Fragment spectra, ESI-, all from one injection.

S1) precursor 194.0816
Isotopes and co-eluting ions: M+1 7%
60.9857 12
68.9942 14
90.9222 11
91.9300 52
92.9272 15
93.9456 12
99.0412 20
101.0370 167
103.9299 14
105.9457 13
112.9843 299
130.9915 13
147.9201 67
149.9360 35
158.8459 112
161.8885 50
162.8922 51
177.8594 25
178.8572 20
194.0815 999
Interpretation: Likely inorganic or metal-containing ion. This scan alone may not settle the call. It comes off at 32.2 min. Energy setting: 21.5.

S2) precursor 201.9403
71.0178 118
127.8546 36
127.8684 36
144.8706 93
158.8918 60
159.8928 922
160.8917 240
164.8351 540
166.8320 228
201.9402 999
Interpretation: Likely inorganic or metal-containing ion. The spectrum may be mixed. It comes off at 32.1 min. Energy setting: 21.5.

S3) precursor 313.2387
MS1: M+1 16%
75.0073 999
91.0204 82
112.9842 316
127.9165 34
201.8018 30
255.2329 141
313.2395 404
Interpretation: Likely formula C18H34O4 ([M-H]-, ion C18H33O4-). It comes off at 32.3 min. Energy setting: 21.5.

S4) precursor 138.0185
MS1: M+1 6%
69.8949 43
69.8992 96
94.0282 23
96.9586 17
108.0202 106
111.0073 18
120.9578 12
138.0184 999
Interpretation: Likely inorganic or metal-containing ion. This scan alone may not settle the call. It comes off at 32.2 min. Energy setting: 21.5.

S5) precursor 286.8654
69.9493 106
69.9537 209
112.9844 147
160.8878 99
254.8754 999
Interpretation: Likely inorganic or metal-containing ion. This scan alone may not settle the call. It comes off at 32.2 min. Energy setting: 21.5.

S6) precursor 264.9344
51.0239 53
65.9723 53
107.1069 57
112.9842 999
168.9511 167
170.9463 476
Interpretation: Likely inorganic or metal-containing ion. It comes off at 32.2 min. Energy setting: 21.5.

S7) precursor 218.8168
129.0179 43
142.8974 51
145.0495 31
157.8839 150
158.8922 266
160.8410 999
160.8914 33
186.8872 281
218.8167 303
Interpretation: Likely inorganic or metal-containing ion. It comes off at 32.1 min. Energy setting: 21.5.

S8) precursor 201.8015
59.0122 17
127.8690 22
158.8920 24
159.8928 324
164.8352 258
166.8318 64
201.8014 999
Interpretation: Likely inorganic or metal-containing ion. The spectrum may be mixed. It comes off at 32.2 min. Energy setting: 21.5.

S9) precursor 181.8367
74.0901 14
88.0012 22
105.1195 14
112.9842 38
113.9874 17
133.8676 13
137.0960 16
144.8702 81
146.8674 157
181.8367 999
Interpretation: Likely inorganic or metal-containing ion. It comes off at 32.3 min. Energy setting: 21.5.

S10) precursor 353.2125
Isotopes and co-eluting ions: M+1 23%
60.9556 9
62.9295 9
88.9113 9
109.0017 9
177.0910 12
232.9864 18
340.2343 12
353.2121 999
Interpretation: Ion formula probably C23H29O3-. This scan alone may not settle the call. It comes off at 32.1 min. Energy setting: 21.5.

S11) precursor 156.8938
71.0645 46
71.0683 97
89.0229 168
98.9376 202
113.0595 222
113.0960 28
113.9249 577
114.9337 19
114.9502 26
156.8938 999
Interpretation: Likely inorganic or metal-containing ion. The spectrum may be mixed. It comes off at 32.2 min. Energy setting: 21.5.

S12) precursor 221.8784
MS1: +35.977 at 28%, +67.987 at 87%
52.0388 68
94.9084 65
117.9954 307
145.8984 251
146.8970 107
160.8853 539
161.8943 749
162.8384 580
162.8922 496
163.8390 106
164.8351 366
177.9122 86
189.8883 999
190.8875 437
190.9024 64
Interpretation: Likely inorganic or metal-containing ion. It comes off at 32.2 min. Energy setting: 21.5.

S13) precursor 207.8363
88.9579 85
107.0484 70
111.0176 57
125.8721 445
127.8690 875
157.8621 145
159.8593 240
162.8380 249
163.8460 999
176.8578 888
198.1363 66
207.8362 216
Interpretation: Likely inorganic or metal-containing ion. The spectrum may be mixed. It comes off at 32.1 min. Energy setting: 21.5.

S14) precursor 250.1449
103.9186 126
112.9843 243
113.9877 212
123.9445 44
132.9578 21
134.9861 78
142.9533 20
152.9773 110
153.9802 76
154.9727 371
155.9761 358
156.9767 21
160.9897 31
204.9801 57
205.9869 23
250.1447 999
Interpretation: Likely inorganic or metal-containing ion. The spectrum may be mixed. It comes off at 32.3 min. Energy setting: 21.5.

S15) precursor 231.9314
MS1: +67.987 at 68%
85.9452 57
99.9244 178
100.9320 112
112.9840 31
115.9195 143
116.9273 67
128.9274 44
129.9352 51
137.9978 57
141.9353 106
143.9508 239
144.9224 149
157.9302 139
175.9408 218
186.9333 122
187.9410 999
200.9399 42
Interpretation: Likely inorganic or metal-containing ion. It comes off at 32.2 min. Energy setting: 21.5.

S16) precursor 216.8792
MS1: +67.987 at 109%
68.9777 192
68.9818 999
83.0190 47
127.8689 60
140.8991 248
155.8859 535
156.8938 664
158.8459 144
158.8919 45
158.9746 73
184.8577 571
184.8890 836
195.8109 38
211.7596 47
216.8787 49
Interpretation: Likely inorganic or metal-containing ion. It comes off at 32.2 min. Energy setting: 21.5.

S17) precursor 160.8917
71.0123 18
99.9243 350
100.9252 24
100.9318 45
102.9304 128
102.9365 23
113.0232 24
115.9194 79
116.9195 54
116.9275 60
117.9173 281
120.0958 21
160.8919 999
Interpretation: Likely inorganic or metal-containing ion. The spectrum may be mixed. It comes off at 32.3 min. Energy setting: 21.5.

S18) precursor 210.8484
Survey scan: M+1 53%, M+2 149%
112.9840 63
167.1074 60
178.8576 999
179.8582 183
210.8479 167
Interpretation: Likely inorganic or metal-containing ion. It comes off at 32.3 min. Energy setting: 21.5.

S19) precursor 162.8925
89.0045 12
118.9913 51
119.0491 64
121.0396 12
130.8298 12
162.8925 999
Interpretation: Likely inorganic or metal-containing ion. This scan alone may not settle the call. The spectrum may be mixed. It comes off at 32.3 min. Energy setting: 21.5.

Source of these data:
Source: Solanum lycopersicum
Mass spectrometer: Thermo Q Exactive Plus Orbitrap
Preparation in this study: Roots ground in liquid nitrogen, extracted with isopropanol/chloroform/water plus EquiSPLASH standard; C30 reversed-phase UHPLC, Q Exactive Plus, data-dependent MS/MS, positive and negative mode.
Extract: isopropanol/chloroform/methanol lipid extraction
Strain: Moneymaker
Treatment: hypoxia (48 h waterlogging)
Method: C30 reversed phase, negative mode
Material: roots
Data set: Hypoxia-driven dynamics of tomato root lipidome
